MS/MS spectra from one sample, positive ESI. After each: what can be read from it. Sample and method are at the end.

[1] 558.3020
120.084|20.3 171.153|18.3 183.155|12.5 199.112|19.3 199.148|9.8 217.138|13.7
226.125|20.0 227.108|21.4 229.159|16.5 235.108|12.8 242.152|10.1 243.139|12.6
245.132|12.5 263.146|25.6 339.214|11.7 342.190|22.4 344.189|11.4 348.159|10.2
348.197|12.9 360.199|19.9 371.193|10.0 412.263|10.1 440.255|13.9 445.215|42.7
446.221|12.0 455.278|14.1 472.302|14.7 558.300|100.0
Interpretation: Losses from the precursor: C3H2O3 to 472.302. No confident formula. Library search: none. Eluted at 4.1 min.

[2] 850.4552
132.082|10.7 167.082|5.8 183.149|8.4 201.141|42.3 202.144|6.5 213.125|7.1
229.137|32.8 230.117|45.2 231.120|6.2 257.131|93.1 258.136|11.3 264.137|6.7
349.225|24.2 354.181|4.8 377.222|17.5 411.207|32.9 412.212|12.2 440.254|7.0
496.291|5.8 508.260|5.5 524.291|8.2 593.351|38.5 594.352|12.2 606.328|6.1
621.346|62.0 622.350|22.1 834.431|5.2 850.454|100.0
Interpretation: Ion formula probably C42H60N9O10+. Eluted at 3.7 min.
Peak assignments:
m/z 132.082 C9H10N+
m/z 167.082 C8H11N2O2+
m/z 183.149 C10H19N2O+
m/z 213.125 C10H17N2O3+
m/z 850.454 C42H60N9O10+ precursor

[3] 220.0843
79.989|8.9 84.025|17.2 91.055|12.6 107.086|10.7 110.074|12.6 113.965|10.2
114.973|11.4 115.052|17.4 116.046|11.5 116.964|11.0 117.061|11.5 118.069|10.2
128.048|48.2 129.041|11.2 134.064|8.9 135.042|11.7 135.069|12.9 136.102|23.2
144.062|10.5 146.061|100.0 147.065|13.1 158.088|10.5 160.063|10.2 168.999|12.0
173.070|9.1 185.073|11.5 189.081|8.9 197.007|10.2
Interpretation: Losses from the precursor: C2H4O2 to 160.063. No confident formula. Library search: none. Eluted at 4.6 min.

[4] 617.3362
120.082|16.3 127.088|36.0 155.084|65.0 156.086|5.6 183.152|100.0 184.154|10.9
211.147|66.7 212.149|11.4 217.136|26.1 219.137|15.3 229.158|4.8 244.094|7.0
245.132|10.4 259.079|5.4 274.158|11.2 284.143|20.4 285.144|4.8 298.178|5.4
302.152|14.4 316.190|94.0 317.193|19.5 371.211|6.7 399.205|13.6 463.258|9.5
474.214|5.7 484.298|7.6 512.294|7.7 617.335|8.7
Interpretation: Ion C30H45N6O8+, likely [M+H]+ of C30H44N6O8; structure open. Likely class: Polypeptides. Eluted at 3.5 min.
Structure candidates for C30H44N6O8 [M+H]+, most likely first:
CC(C)CC(NC(=O)C1CCCN1C(=O)C(Cc1ccccc1)NC(=O)C1CCCN1C(=O)CN)C(=O)NC(CO)C(=O)O (in silico) 0.08
CCC(C)C(NC(=O)C1CCCN1C(=O)C(Cc1ccccc1)NC(=O)C1CCCN1C(=O)CN)C(=O)NC(CO)C(=O)O (in silico) 0.08
not listed 0.84
Peak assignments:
m/z 120.082 C8H10N+
m/z 127.088 C6H11N2O+
m/z 155.084 C12H11+
m/z 211.147 C16H19+
m/z 217.136 C13H17N2O+
m/z 229.158 C16H21O+
m/z 245.132 C19H17+
m/z 474.214 C25H32NO8+
m/z 484.298 C24H42N3O7+
m/z 512.294 C25H42N3O8+
m/z 617.335 C30H45N6O8+ precursor

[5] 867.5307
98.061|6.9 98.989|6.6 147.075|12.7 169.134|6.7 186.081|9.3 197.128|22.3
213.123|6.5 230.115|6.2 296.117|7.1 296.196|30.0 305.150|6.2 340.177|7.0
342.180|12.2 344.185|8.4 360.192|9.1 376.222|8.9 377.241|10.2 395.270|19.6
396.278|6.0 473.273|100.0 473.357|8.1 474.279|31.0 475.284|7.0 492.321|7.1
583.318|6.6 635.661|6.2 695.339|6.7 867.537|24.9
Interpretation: Ion C45H71N8O9+, likely [M+H]+ of C45H70N8O9; structure open. This scan alone may not settle the call. Eluted at 4.5 min.
Peak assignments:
m/z 98.061 C5H8NO+
m/z 169.134 C9H17N2O+
m/z 695.339 C35H47N6O9+
m/z 867.537 C45H71N8O9+ precursor

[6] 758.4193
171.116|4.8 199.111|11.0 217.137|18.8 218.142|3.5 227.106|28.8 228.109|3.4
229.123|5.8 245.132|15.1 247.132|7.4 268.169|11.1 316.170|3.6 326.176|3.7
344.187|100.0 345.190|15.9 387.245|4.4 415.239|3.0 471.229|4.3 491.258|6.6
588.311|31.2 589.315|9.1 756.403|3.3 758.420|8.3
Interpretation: Ion formula probably C36H56N9O9+. This ion alone may not settle the call. Eluted at 3.7 min.
Peak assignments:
m/z 171.116 C13H15+
m/z 199.111 C14H15O+
m/z 229.123 C15H17O2+
m/z 268.169 C18H22NO+
m/z 758.420 C36H56N9O9+ precursor

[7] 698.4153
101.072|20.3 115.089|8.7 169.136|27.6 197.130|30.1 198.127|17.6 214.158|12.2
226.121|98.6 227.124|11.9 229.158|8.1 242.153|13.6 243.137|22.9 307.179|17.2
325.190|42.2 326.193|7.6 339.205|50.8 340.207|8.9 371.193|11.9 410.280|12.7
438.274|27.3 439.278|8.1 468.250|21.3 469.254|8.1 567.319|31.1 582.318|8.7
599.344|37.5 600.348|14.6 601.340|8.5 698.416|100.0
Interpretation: Ion formula probably C32H56N7O10+. This scan alone may not settle the call. Eluted at 3.7 min.
Peak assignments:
m/z 101.072 C4H9N2O+
m/z 169.136 C9H17N2O+
m/z 197.130 C10H17N2O2+
m/z 198.127 C14H16N+
m/z 229.158 C16H21O+
m/z 468.250 C21H34N5O7+
m/z 582.318 C27H44N5O9+
m/z 599.344 C27H47N6O9+ (C5H9NO lost)
m/z 698.416 C32H56N7O10+ precursor

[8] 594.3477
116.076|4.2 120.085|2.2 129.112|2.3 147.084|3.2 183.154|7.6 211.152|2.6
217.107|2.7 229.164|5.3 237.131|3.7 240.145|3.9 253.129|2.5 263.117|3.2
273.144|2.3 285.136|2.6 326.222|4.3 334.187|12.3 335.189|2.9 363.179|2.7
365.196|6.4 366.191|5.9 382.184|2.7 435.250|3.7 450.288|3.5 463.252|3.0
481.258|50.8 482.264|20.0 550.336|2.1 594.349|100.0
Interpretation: Ion C27H49N5NaO8+, likely [M+Na]+ of C27H49N5O8; structure open. This ion alone may not settle the call. Eluted at 4.0 min.
Peak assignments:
m/z 129.112 C5H13N4+
m/z 211.152 C8H20N4NaO+
m/z 594.349 C27H49N5NaO8+ precursor

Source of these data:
Source given for the study: environmental samples
MS platform: maXis
Study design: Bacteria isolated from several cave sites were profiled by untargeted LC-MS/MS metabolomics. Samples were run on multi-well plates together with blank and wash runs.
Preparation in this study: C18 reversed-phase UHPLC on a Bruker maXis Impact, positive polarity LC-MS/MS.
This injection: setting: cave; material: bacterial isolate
Dataset: Cave Bacteria Metabolic Profiling
